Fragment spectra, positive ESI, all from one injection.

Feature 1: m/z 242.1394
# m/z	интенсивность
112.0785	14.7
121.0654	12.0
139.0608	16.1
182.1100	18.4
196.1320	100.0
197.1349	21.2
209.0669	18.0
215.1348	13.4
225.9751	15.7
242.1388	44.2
Best ion formula, uncertain: C12H20NO4+. A better scan would help confirm this. Elutes at 4.9 min.

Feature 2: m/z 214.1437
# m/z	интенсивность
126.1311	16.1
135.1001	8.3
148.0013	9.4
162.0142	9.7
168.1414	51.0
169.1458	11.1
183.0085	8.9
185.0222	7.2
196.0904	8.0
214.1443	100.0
The ion is C11H20NO3+. A better scan would help confirm this. Elutes at 5.0 min.

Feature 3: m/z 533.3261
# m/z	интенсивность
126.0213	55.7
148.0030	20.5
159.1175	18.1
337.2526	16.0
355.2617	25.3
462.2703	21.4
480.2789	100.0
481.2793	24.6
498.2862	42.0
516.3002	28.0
[M+NH4]+ of C26H45NO7S; a weak lead is taurohyocholic acid, CC(CCC(=O)NCCS(=O)(=O)O)C1CCC2C3C(O)C(O)C4CC(O)CCC4(C)C3CCC12C or something close to it. Likely class: Steroids and steroid derivatives. Elutes at 5.1 min.
Fragment ions: 159.1175: C12H15+ | 355.2617: C19H35N2O4+ (C7H14O3S lost) | 462.2703: C26H40NO4S+ (H9NO3 lost) | 480.2789: C26H42NO5S+ (2 H2O + NH3 lost) | 516.3002: C26H46NO7S+ (NH3 lost)
Structure candidates for C26H45NO7S [M+NH4]+, most likely first: taurohyocholic acid, CC(CCC(=O)NCCS(=O)(=O)O)C1CCC2C3C(O)C(O)C4CC(O)CCC4(C)C3CCC12C 0.11 | none of these 0.89

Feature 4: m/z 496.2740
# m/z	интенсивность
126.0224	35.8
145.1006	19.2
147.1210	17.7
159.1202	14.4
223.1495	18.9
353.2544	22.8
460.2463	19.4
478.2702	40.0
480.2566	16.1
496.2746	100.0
The ion is C26H42NO6S+. Elutes at 5.2 min.

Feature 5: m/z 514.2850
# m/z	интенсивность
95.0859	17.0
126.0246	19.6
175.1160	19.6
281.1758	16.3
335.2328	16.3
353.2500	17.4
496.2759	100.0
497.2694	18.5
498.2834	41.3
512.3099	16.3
Best ion formula, uncertain: C26H44NO7S+. Elutes at 5.3 min.

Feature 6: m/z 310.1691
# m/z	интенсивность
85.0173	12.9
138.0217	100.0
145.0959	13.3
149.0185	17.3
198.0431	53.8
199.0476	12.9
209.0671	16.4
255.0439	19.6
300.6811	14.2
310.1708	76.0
Ranked ion formulas (unconfirmed): C13H28NO5S+ (38% of fragment height). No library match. Elutes at 5.5 min.

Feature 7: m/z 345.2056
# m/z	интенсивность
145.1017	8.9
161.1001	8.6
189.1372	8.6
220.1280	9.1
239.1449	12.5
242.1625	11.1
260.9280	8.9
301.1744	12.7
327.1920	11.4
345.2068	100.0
Best ion formula, uncertain: C21H29O4+. A better scan would help confirm this. Elutes at 5.5 min.

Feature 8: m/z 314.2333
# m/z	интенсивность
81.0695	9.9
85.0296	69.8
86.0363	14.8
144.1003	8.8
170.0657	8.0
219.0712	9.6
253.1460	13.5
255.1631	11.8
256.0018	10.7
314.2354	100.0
The ion is C17H32NO4+. Elutes at 5.6 min.

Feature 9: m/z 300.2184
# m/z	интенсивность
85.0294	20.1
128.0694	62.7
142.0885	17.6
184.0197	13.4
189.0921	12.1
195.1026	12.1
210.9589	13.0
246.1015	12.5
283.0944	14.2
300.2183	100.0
Best ion formula, uncertain: C16H30NO4+. A better scan would help confirm this. Elutes at 5.6 min.

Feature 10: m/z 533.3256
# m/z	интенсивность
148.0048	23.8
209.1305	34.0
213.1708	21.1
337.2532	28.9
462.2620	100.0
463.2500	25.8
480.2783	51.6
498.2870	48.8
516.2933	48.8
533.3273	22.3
Best ion formula, uncertain: C26H49N2O7S+. Elutes at 5.6 min.

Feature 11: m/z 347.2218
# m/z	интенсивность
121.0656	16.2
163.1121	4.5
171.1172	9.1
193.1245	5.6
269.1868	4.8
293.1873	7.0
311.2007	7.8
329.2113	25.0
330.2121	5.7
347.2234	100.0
[M+H]+ of C21H30O4; a weak lead is Corticosterone, CC12CCC(=O)C=C1CCC1C2C(O)CC2(C)C(C(=O)CO)CCC12 or something close to it. Likely class: Steroids and steroid derivatives. Elutes at 5.7 min.
Fragment ions: 121.0656: C8H9O+ | 163.1121: C11H15O+ (C10H16O3 lost) | 171.1172: C13H15+ (C8H16O4 lost) | 311.2007: C21H27O2+ (2 H2O lost) | 329.2113: C21H29O3+ (H2O lost) | 347.2234: C21H31O4+ precursor
Structure candidates for C21H30O4 [M+H]+, most likely first: Corticosterone, CC12CCC(=O)C=C1CCC1C2C(O)CC2(C)C(C(=O)CO)CCC12 0.26 | 11alpha,15alpha-Dihydroxypregn-4-ene-3,20-dione, CC(=O)C1CC(O)C2C3CCC4=CC(=O)CCC4(C)C3C(O)CC12C 0.11 | 21-Deoxycortisol, CC(=O)C1(O)CCC2C3CCC4=CC(=O)CCC4(C)C3C(O)CC21C 0.10 | CC12CCC(=O)CC1=CCC1C2C(O)CC2(C)C(C(=O)CO)CCC12 0.03 | none of these 0.50

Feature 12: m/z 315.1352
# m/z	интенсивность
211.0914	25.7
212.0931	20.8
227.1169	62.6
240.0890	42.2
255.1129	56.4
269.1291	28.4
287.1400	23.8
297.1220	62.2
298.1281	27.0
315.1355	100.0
Ion C17H19N2O4+, likely [M+H]+ of C17H18N2O4; structure open. Elutes at 5.7 min.

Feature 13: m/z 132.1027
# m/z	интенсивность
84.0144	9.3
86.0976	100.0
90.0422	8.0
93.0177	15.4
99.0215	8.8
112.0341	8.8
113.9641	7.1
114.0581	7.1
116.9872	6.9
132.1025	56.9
Ion C6H14NO2+, likely [M+H]+ of C6H13NO2; structure open. Likely class: Carboxylic acids and derivatives. Elutes at 5.7 min.
Fragment ions: 86.0976: C5H12N+ (CH2O2 lost) | 132.1025: C6H14NO2+ precursor
Structure candidates for C6H13NO2 [M+H]+, most likely first: Leucine, CC(C)CC(N)C(=O)O 0.15 | Isoleucine, CCC(C)C(N)C(=O)O 0.04 | none of these 0.81

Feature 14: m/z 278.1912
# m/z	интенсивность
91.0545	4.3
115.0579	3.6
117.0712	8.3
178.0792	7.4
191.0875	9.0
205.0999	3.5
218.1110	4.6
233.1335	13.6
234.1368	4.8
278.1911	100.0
The ion is C20H24N+. A better scan would help confirm this. Elutes at 5.7 min.

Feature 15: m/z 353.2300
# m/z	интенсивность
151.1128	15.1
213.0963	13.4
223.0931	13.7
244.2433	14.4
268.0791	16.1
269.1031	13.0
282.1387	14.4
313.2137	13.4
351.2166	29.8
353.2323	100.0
Fragments with one fitting formula: 151.1128 C10H15O+. No confident formula. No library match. Elutes at 5.8 min.

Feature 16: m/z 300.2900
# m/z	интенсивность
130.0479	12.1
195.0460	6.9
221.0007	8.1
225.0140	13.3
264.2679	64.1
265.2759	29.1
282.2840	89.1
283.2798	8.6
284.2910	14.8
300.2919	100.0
The ion is C18H38NO2+. Elutes at 5.9 min.

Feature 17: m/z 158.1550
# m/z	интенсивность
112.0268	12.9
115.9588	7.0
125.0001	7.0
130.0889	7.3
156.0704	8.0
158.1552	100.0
Best ion formula, uncertain: C9H20NO+. A better scan would help confirm this. Elutes at 6.0 min.

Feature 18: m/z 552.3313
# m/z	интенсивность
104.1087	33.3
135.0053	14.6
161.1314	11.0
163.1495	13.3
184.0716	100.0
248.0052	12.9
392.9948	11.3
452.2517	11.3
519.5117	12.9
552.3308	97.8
Best ion formula, uncertain: C26H51NO9P+. Elutes at 6.0 min.

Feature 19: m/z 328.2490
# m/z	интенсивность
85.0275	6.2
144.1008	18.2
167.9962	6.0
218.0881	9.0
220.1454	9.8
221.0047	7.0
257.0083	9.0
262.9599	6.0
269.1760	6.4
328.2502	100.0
Neutral losses: C3H9N to 269.1760. No confident formula. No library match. Elutes at 6.0 min.

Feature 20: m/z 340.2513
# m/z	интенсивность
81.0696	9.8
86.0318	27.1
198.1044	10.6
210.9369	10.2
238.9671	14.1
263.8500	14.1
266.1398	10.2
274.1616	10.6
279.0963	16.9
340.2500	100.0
Fragments with one fitting formula: 81.0696 C6H9+. No confident formula. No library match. Elutes at 6.1 min.

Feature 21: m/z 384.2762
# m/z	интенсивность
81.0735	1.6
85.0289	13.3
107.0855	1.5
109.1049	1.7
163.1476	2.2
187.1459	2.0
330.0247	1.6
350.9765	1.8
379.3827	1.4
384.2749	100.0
The ion is C21H38NO5+. Elutes at 6.2 min.

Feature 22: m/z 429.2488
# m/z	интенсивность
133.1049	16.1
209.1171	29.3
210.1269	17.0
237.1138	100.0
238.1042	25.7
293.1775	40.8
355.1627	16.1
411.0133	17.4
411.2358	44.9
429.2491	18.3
Best ion formula, uncertain: C22H37O8+. Elutes at 6.2 min.

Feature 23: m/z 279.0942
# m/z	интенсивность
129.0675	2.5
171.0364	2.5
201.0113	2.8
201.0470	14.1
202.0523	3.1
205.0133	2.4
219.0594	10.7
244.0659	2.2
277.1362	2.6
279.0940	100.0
[M+H]+ of C18H15OP; best candidate, uncertain: Triphenylphosphine oxide, O=P(c1ccccc1)(c1ccccc1)c1ccccc1. Elutes at 6.2 min.

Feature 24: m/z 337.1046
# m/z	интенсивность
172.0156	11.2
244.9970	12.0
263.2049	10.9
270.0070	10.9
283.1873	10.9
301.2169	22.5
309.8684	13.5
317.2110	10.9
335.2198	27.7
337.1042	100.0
No confident formula. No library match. Elutes at 6.3 min.

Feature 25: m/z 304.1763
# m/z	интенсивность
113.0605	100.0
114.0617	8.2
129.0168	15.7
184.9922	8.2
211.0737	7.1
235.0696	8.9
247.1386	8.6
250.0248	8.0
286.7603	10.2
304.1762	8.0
[M+NH4]+ of C14H22O6; best candidate, uncertain: C=C(C)C(=O)OCCOCCOCCOC(=O)C(=C)C. A better scan would help confirm this. Elutes at 6.3 min.
Fragment ions: 113.0605: C6H9O2+ (C8H17NO4 lost) | 304.1762: C14H26NO6+ precursor
Structure candidates for C14H22O6 [M+NH4]+, most likely first: C=C(C)C(=O)OCCOCCOCCOC(=O)C(=C)C 0.51 | none of these 0.49

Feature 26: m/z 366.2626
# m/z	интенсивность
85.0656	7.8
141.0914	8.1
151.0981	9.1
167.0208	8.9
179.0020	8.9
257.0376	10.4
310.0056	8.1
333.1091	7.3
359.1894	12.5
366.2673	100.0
Best ion formula, uncertain: C21H36NO4+. A better scan would help confirm this. Elutes at 6.5 min.

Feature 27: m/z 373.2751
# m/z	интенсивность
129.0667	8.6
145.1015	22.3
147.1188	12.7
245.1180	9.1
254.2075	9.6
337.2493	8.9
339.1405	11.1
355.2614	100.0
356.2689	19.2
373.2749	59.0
The ion is C24H37O3+. Elutes at 6.5 min.

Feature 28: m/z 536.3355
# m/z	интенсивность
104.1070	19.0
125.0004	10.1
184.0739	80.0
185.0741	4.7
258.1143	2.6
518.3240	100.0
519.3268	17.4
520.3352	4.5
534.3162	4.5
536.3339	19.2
Ion C26H51NO8P+, likely [M+H]+ of C26H50NO8P; structure open. Likely class: Glycerophospholipids. Elutes at 6.6 min.
Fragment ions: 104.1070: C5H14NO+ | 125.0004: C2H6O4P+ | 184.0739: C5H15NO4P+ | 518.3240: C26H49NO7P+ (H2O lost) | 536.3339: C26H51NO8P+ precursor

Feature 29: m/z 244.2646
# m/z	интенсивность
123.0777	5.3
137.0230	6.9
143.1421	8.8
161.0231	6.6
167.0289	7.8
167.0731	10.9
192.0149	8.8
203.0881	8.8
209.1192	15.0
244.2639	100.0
Best ion formula, uncertain: C15H34NO+. Elutes at 6.6 min.

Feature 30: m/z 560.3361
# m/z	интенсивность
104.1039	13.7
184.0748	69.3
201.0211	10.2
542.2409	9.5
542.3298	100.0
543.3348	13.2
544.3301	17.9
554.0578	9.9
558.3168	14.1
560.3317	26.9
Best ion formula, uncertain: C28H51NO8P+. Elutes at 6.8 min.

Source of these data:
Species: Mus musculus
Mass spectrometer: Bruker impact HD (Q-TOF)
Material: placenta
Time: embryonic day 17.5
Data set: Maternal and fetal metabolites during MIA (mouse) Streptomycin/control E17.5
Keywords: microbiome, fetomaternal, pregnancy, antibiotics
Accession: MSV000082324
